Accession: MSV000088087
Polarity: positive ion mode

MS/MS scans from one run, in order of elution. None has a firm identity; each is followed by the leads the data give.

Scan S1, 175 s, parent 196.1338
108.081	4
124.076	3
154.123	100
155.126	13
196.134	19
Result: Best ion formula, uncertain: C11H18NO2+. (p = 0.60).
Peaks:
- 154.123 C9H16NO+ (loss of C2H2O)
- 196.134 C11H18NO2+ (precursor)

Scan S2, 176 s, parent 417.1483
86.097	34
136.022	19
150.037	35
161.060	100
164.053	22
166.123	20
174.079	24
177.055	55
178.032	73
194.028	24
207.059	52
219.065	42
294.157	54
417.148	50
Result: Ion C21H25N2O5S+, likely [M+H]+ of C21H24N2O5S; structure open. Likely class: Benzothiazepines. (p = 0.88).
Peaks:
- 86.097 C5H12N+
- 136.022 C7H6NS+
- 150.037 C8H8NS+
- 161.060 C10H9O2+
- 164.053 C9H10NS+
- 166.123 C10H16NO+
- 174.079 C10H10N2O+•
- 177.055 C10H9O3+
- 178.032 C9H8NOS+
- 194.028 C9H8NO2S+
- 207.059 C10H11N2OS+
- 219.065 C12H11O4+
- 294.157 C15H22N2O4+•
- 417.148 C21H25N2O5S+ (precursor)

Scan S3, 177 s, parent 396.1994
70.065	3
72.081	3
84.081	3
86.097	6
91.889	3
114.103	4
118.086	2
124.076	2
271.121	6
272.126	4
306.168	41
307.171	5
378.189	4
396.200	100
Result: Tentative formulas, best first: C18H31NNaO7+ (75% of fragment height). If right, neutral C18H31NO7, [M+Na]+. If C18H31NNaO7+: fragment formulas: 378.189 C18H29NNaO6+, 306.168 C15H25NNaO4+, 124.076 C7H10NO+, 118.086 C5H12NO2+, 86.097 C5H12N+, 84.081 C5H10N+, 72.081 C4H10N+, 70.065 C4H8N+. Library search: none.

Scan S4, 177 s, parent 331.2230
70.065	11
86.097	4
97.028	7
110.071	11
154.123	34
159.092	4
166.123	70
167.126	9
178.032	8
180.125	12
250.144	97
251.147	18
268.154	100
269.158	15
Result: Best ion formula, uncertain: C16H31N2O5+. This ion alone may not settle the call. (p = 0.55).
Peaks:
- 70.065 C4H8N+
- 86.097 C5H12N+
- 97.028 C5H5O2+
- 154.123 C9H16NO+
- 159.092 C10H11N2+
- 166.123 C10H16NO+
- 250.144 C14H20NO3+ (loss of C2H11NO2)
- 268.154 C14H22NO4+ (loss of C2H9NO)

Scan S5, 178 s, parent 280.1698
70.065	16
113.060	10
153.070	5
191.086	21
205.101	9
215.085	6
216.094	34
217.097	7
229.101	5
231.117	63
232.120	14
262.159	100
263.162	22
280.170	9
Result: [M+H]+ of C19H21NO, probably E-10-Hydroxynortriptyline, CNCCC=C1c2ccccc2CC(O)c2ccccc21. Likely class: Dibenzocycloheptenes. (p = 0.77).
Candidates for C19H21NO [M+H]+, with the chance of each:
- 77% E-10-Hydroxynortriptyline, CNCCC=C1c2ccccc2CC(O)c2ccccc21
- 23% none of these
Peaks:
- 70.065 C4H8N+
- 153.070 C12H9+
- 191.086 C15H11+ (loss of C4H11NO)
- 205.101 C16H13+ (loss of C3H9NO)
- 216.094 C17H12+•
- 231.117 C18H15+ (loss of CH7NO)
- 262.159 C19H20N+ (loss of H2O)
- 280.170 C19H22NO+ (precursor)

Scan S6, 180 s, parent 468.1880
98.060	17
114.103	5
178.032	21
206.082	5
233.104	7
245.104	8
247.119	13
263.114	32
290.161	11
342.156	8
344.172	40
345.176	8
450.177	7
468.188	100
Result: Tentatively COc1cc2nc(N3CCN(C(=O)C4COc5cc(O)ccc5O4)CC3)nc(N)c2cc1OC or a related isomer (C23H25N5O6, [M+H]+). (p = 0.51).
Candidates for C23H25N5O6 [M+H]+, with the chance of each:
- 25% COc1cc2nc(N3CCN(C(=O)C4COc5ccc(O)cc5O4)CC3)nc(N)c2cc1OC
- 21% COc1cc2nc(N3CCN(C(=O)C4COc5cc(O)ccc5O4)CC3)nc(N)c2cc1OC
- 54% none of these
Peaks:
- 98.060 C5H8NO+
- 114.103 C5H12N3+
- 206.082 C11H12NO3+
- 233.104 C11H13N4O2+
- 245.104 C12H13N4O2+
- 247.119 C12H15N4O2+
- 263.114 C12H15N4O3+
- 290.161 C14H20N5O2+
- 342.156 C17H20N5O3+
- 344.172 C17H22N5O3+
- 450.177 C23H24N5O5+ (loss of H2O)
- 468.188 C23H26N5O6+ (precursor)

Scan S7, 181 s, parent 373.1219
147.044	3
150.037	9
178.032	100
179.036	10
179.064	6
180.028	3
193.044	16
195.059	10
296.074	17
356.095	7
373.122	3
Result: Tentatively CC(=O)OC1C(=O)N(CCN)c2ccccc2SC1c1ccc(O)cc1 (C19H20N2O4S, [M+H]+). Likely class: Benzothiazepines. (p = 0.65).
Candidates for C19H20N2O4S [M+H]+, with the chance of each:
- 65% CC(=O)OC1C(=O)N(CCN)c2ccccc2SC1c1ccc(O)cc1
- 35% none of these
Peaks:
- 150.037 C8H8NS+
- 178.032 C9H8NOS+
- 179.064 C9H11N2S+
- 193.044 C9H9N2OS+
- 195.059 C9H11N2OS+
- 296.074 C17H14NO2S+ (loss of C2H7NO2)
- 356.095 C19H18NO4S+ (loss of NH3)
- 373.122 C19H21N2O4S+ (precursor)

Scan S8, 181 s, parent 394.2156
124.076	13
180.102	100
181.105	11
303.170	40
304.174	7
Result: By mass alone: 124.076 C7H10NO+. Tentative formulas, best first: C20H32N3O3S+ (80% of fragment height). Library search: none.

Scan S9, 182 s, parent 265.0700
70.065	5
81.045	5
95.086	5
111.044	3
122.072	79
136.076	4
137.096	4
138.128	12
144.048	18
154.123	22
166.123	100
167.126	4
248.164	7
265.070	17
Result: Composition C12H10N4NaO2+; not identified further. This ion alone may not settle the call. Some main peaks are unassigned, so the spectrum may be mixed.

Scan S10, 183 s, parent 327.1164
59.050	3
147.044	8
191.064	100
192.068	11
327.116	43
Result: Tentative formulas, best first: C18H19N2O2S+ (84% of fragment height); C12H20N2NaO7+ (84% of fragment height). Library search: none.

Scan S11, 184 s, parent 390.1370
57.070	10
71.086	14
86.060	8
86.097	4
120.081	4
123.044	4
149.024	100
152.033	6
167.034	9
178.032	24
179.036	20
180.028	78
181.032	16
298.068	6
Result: By mass alone: 86.060 C4H8NO+, 71.086 C5H11+, 57.070 C4H9+. Formula: undetermined. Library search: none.

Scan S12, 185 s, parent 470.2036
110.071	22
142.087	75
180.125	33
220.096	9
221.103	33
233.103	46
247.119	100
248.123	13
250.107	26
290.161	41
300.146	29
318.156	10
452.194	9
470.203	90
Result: Ion C23H28N5O6+, likely [M+H]+ of C23H27N5O6; structure open. (p = 0.76).
Peaks:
- 110.071 C5H8N3+
- 142.087 C7H12NO2+
- 180.125 C8H14N5+
- 221.103 C10H13N4O2+
- 233.103 C11H13N4O2+
- 247.119 C12H15N4O2+
- 250.107 C13H16NO4+
- 318.156 C15H20N5O3+
- 452.194 C23H26N5O5+ (loss of H2O)
- 470.203 C23H28N5O6+ (precursor)

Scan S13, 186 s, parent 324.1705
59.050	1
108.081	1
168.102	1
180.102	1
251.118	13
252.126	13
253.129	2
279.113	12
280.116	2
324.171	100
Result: Tentatively COc1ccc(-c2nc3ccc(C)cn3c2CC(=O)N(C)C)cc1 or a related isomer (C19H21N3O2, [M+H]+). Likely class: Azoles. (p = 0.52).
Candidates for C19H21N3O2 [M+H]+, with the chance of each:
- 13% COc1ccc(-c2nc3ccc(C)cn3c2CC(=O)N(C)C)cc1
- 6% Cc1ccc(-c2[nH]c3cc(=O)c(C)cn3c2CC(=O)N(C)C)cc1
- 5% Cc1ccc(-c2nc3c(O)cc(C)cn3c2CC(=O)N(C)C)cc1
- 76% none of these
Peaks:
- 59.050 C3H7O+
- 108.081 C7H10N+
- 168.102 C9H14NO2+
- 180.102 C10H14NO2+
- 251.118 C16H15N2O+ (loss of C3H7NO)
- 252.126 C16H16N2O+•
- 279.113 C17H15N2O2+ (loss of C2H7N)
- 324.171 C19H22N3O2+ (precursor)

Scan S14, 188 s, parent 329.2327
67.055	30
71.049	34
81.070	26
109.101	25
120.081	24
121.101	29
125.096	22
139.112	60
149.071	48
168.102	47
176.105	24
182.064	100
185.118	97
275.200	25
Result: Losses from the precursor: 3 H2O to 275.200. By mass alone: 139.112 C9H15O+, 125.096 C8H13O+, 121.101 C9H13+, 120.081 C8H10N+, 109.101 C8H13+, 81.070 C6H9+, 71.049 C4H7O+, 67.055 C5H7+. Often a marker: 120.081 (phenylalanine immonium); isomers are possible. Formula: undetermined. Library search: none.

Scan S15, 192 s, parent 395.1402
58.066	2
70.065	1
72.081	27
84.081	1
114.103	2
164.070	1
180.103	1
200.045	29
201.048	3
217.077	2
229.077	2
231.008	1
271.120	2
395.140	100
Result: Tentatively Desacetyldiltiazem, COc1ccc(C2Sc3ccccc3N(CCN(C)C)C(=O)C2O)cc1 or a related isomer (C20H24N2O3S, [M+Na]+). This scan alone may not settle the call. (p = 0.69).
Candidates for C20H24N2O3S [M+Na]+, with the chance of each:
- 27% Desacetyldiltiazem, COc1ccc(C2Sc3ccccc3N(CCN(C)C)C(=O)C2O)cc1
- 73% none of these
Peaks:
- 58.066 C3H8N+
- 72.081 C4H10N+
- 180.103 C10H14NO2+
- 200.045 C10H9NaO3+•
- 229.077 C11H14N2NaS+
- 395.140 C20H24N2NaO3S+ (precursor)
